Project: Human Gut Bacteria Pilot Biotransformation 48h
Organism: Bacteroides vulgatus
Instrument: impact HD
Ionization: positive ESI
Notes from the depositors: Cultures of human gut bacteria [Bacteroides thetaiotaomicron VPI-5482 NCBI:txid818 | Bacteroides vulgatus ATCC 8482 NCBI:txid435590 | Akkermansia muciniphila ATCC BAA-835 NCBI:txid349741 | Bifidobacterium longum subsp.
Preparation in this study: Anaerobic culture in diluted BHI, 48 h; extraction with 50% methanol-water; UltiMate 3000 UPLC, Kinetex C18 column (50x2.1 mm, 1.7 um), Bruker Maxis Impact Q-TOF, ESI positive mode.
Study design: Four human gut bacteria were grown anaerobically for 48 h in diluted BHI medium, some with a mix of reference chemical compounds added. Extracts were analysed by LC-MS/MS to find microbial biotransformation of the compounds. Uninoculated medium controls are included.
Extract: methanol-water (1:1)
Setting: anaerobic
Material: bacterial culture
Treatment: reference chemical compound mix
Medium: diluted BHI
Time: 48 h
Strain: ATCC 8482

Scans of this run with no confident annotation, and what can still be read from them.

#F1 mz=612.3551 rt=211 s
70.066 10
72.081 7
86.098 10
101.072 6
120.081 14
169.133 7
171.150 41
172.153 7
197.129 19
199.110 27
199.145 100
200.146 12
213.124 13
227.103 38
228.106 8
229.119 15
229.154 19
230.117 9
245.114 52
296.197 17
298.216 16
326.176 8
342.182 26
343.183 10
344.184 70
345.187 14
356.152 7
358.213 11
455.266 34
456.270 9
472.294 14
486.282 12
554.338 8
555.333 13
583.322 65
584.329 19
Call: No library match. No confident formula. Fragments with one fitting formula: 171.150 C9H19N2O+, 120.081 C8H10N+, 101.072 C4H9N2O+, 72.081 C4H10N+, 70.066 C4H8N+.

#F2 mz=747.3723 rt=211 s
70.067 14
86.097 18 C5H12N+
116.073 12
155.083 8 C7H11N2O2+
169.136 13
170.140 5
183.148 5
197.128 9
213.121 10 C5H17N4O5+
215.144 12 C15H19O+
229.156 24 C11H21N2O3+
230.116 10
230.158 7
233.129 100 C13H17N2O2+
234.134 13
244.129 15
245.115 7
261.124 40 C14H17N2O3+
262.128 10
263.136 5 C9H19N4O5+
279.136 14
338.137 11 C15H20N3O6+
342.181 7
344.200 5
346.215 6 C19H28N3O3+
367.229 6 C24H31O3+
372.192 12
376.186 39
409.213 12
437.203 17
438.209 6 C29H28NO3+
455.259 6
469.242 11
489.268 7
530.303 6 C32H40N3O4+
583.322 8
Call: Likely formula C39H50N6O9 ([M+H]+, ion C39H51N6O9+). Class: Polypeptides. This scan alone may not settle the call.

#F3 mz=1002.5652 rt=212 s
70.066 5 C4H8N+
120.082 5
136.074 5
186.075 6
213.125 15 C10H17N2O3+
213.161 5 C11H21N2O2+
217.131 7 C8H17N4O3+
229.155 29 C11H21N2O3+
244.131 20
245.136 8
261.125 5 C14H17N2O3+
262.124 4
326.211 7
342.186 5
344.182 12
376.224 7
383.230 100
384.238 19
388.191 5
399.207 7
408.195 6
440.251 7
473.278 5
583.327 8
592.346 8
620.338 10
627.351 58
628.358 19
629.358 8
638.345 7
653.356 5
774.422 5
790.411 15 C36H56N9O11+
791.427 9
926.505 5 C50H68N7O10+ (loss of C2H8N2O)
1002.565 27
Call: Likely formula C52H75N9O11 ([M+H]+, ion C52H76N9O11+).

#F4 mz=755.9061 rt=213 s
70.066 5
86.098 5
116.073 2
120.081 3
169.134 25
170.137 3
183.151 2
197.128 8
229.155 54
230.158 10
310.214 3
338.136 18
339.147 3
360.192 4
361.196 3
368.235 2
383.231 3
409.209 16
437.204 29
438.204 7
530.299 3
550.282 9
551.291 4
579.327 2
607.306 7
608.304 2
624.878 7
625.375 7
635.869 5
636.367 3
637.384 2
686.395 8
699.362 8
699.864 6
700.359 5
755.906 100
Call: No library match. No confident formula. Fragments with one fitting formula: 120.081 C8H10N+, 70.066 C4H8N+.

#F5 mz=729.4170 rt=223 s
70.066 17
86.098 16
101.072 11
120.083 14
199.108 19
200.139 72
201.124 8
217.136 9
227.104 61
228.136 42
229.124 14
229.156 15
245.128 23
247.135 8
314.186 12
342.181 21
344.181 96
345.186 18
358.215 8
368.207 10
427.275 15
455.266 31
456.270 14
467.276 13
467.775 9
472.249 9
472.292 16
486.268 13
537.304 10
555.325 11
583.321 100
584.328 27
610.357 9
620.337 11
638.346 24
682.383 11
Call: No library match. No confident formula. Fragments with one fitting formula: 101.072 C4H9N2O+, 70.066 C4H8N+. Often a marker: 70.066 (proline immonium); isomers are possible.

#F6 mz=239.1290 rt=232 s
84.962 6
98.976 5
105.034 100 C7H5O+ (loss of C6H14O3)
106.035 6
106.074 4
134.921 5
163.078 23
163.992 6
166.972 5
179.025 7
182.005 10
184.985 6
193.086 5 C11H13O3+ (loss of C2H6O)
197.037 5
Call: Likely formula C13H18O4 ([M+H]+, ion C13H19O4+). Class: Benzene and substituted derivatives. This scan alone may not settle the call.

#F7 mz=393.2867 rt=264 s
209.130 5 C11H17N2O2+ (loss of C10H20N2O)
292.202 9 C16H26N3O2+ (loss of C5H11NO)
293.189 7 C16H25N2O3+ (loss of C5H12N2)
302.188 11 C19H26O3+•
376.261 100 C21H34N3O3+ (loss of NH3)
377.264 28
Call: [M+NH4]+ of C21H33N3O3; best candidate, uncertain: CC(C)(C)C(=O)Nc1cc(NC(=O)C(C)(C)C)cc(NC(=O)C(C)(C)C)c1. Class: Benzene and substituted derivatives.
Structure candidates for C21H33N3O3 [M+NH4]+, most likely first: CC(C)(C)C(=O)Nc1cc(NC(=O)C(C)(C)C)cc(NC(=O)C(C)(C)C)c1: 67%; N-[3,5-bis(2-methylbutanoylamino)phenyl]-2-methylbutanamide, CCC(C)C(=O)Nc1cc(NC(=O)C(C)CC)cc(NC(=O)C(C)CC)c1: 5%; not listed: 28%

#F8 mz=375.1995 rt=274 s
179.052 7
211.079 16 C11H15O2S+ (loss of C11H16O)
302.130 6
319.140 9
343.173 57 C21H27O2S+ (loss of CH4O)
344.177 18
358.198 100 C22H30O2S+•
359.201 25
360.196 9
375.200 87 C22H31O3S+ precursor
Call: Best ion formula, uncertain: C22H31O3S+.
Structure candidates for C22H30O3S [M+H]+, most likely first: Cc1cc(S(=O)c2cc(C)c(O)c(C(C)(C)C)c2)cc(C(C)(C)C)c1O: 24%; Cc1cc(O)c(C(C)(C)C)cc1S(=O)c1cc(C(C)(C)C)c(O)cc1C: 23%; Cc1cc(O)cc(C(C)(C)C)c1S(=O)c1c(C)cc(O)cc1C(C)(C)C: 4%; not listed: 49%

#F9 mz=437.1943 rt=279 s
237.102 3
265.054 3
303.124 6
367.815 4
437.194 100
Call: Best ion formula, uncertain: C24H30NaO6+.

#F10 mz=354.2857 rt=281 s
83.086 5 C6H11+
87.046 13
101.096 8 C6H13O+
103.076 100 C5H11O2+
104.080 5
107.973 6
120.081 4
150.952 4
163.134 13 C8H19O3+ (loss of C9H21NO3)
183.950 4
Call: Best ion formula, uncertain: C17H40NO6+. Class: Organooxygen compounds.
Structure candidates for C17H36O6 [M+NH4]+, most likely first: CCCCOCCOCCOCOCCOCCOCCCC: 45%; CC(C)COCCOCCOCOCCOCCOCC(C)C: 3%; not listed: 52%

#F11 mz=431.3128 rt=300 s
69.072 5
83.086 10 C6H11+
97.103 12
106.051 50 C3H8NO3+
109.101 5 C8H13+
111.085 4
111.116 11
116.034 30 C4H6NO3+
117.067 5 C4H9N2O2+
121.101 18 C9H13+
123.120 6
135.116 5
139.110 5
143.047 5
145.061 100 C5H9N2O3+
146.064 5
149.133 5 C11H17+
163.072 20 C5H11N2O4+
177.164 5 C13H21+
191.181 6 C14H23+
251.237 37 C17H31O+ (loss of C5H12N2O5)
252.238 9
252.267 6
280.263 29 C18H34NO+ (loss of C4H9NO5)
281.268 7
298.280 10
299.282 4
326.269 9 C19H36NO3+ (loss of C3H7NO3)
327.274 5
395.293 8 C22H39N2O4+ (loss of 2 H2O)
413.300 6
Call: Tentatively N-3-hydroxy-13-methyl-hexadecanoyl glycyl-serine, CC(C)CCCCCCCCCCCC(O)CC(=O)NCC(=O)NC(CO)C(=O)O or a related isomer (C22H42N2O6, [M+H]+).
Structure candidates for C22H42N2O6 [M+H]+, most likely first: N-3-hydroxy-13-methyl-hexadecanoyl glycyl-serine, CC(C)CCCCCCCCCCCC(O)CC(=O)NCC(=O)NC(CO)C(=O)O: 64%; CCCCCCCCCCCCCCC(O)CC(=O)NCC(=O)NC(CO)C(=O)O (in silico): 4%; not listed: 32%

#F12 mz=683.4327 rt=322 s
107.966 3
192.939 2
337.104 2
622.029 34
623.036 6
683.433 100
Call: Best ion formula, uncertain: C35H64NaO11+. Another ion of the same compound would help confirm this.

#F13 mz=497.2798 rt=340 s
104.991 3
331.225 3 C16H31N2O5+ (loss of C8H10N2S)
385.150 5
441.217 28 C20H33N4O5S+ (loss of C4H8)
442.225 11 C20H34N4O5S+•
497.278 100 C24H41N4O5S+ precursor
Call: [M+H]+ of C24H40N4O5S; best candidate, uncertain: Cc1c(C)c(S(=O)(=O)NC(N)=NCCCC(N)C(=O)OC(C)(C)C)c(C)c2c1OC(C)(C)CC2. This scan alone may not settle the call.
Structure candidates for C24H40N4O5S [M+H]+, most likely first: Cc1c(C)c(S(=O)(=O)NC(N)=NCCCC(N)C(=O)OC(C)(C)C)c(C)c2c1OC(C)(C)CC2: 62%; not listed: 38%

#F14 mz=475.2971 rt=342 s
147.118 4 C11H15+
251.047 100 C12H12O4P+
252.051 15
307.110 96 C16H20O4P+ (loss of C12H24)
308.113 19
363.173 74 C20H28O4P+ (loss of C8H16)
364.176 18
419.235 7 C24H36O4P+ (loss of C4H8)
Call: Likely formula C28H43O4P ([M+H]+, ion C28H44O4P+). Class: Organic phosphoric acids and derivatives.
Structure candidates for C28H43O4P [M+H]+, most likely first: bis(2,4-ditert-butylphenyl) hydrogen phosphate, CC(C)(C)c1ccc(OP(=O)(O)Oc2ccc(C(C)(C)C)cc2C(C)(C)C)c(C(C)(C)C)c1: 30%; bis(2,6-ditert-butylphenyl) hydrogen phosphate, CC(C)(C)c1cccc(C(C)(C)C)c1OP(=O)(O)Oc1c(C(C)(C)C)cccc1C(C)(C)C: 7%; CC(C)(C)CC(C)(C)c1ccc(OP(=O)(O)Oc2ccc(C(C)(C)CC(C)(C)C)cc2)cc1: 4%; bis(3,5-ditert-butylphenyl) hydrogen phosphate, CC(C)(C)c1cc(OP(=O)(O)Oc2cc(C(C)(C)C)cc(C(C)(C)C)c2)cc(C(C)(C)C)c1: 3%; not listed: 56%

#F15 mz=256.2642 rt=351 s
69.070 4 C5H9+ (loss of C11H25NO)
88.077 15 C4H10NO+ (loss of C12H24)
102.092 15 C5H12NO+ (loss of C11H22)
256.264 100 C16H34NO+ precursor
Call: Likely formula C16H33NO ([M+H]+, ion C16H34NO+).
Structure candidates for C16H33NO [M+H]+, most likely first: Palmitamide, CCCCCCCCCCCCCCCC(N)=O: 32%; N-tetradecylacetamide, CCCCCCCCCCCCCCNC(C)=O: 10%; N-(12-methyltridecyl)acetamide, CC(=O)NCCCCCCCCCCCC(C)C: 6%; N-methylpentadecanamide, CCCCCCCCCCCCCCC(=O)NC: 4%; not listed: 48%

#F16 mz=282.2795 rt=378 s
69.071 69 C5H9+
83.086 90 C6H11+ (loss of C12H25NO)
86.062 53
88.076 43 C4H10NO+ (loss of C14H26)
95.086 59 C7H11+ (loss of C11H25NO)
97.066 39 C6H9O+ (loss of C12H27N)
97.103 51 C7H13+ (loss of C11H23NO)
100.077 80 C5H10NO+ (loss of C13H26)
102.093 66
107.087 27
114.092 41 C6H12NO+ (loss of C12H24)
116.108 100 C6H14NO+ (loss of C12H22)
121.102 31 C9H13+ (loss of C9H23NO)
135.116 30
139.114 63
142.120 32
158.153 29
200.198 29
282.281 35 C18H36NO+ precursor
Call: Likely formula C18H35NO ([M+H]+, ion C18H36NO+).
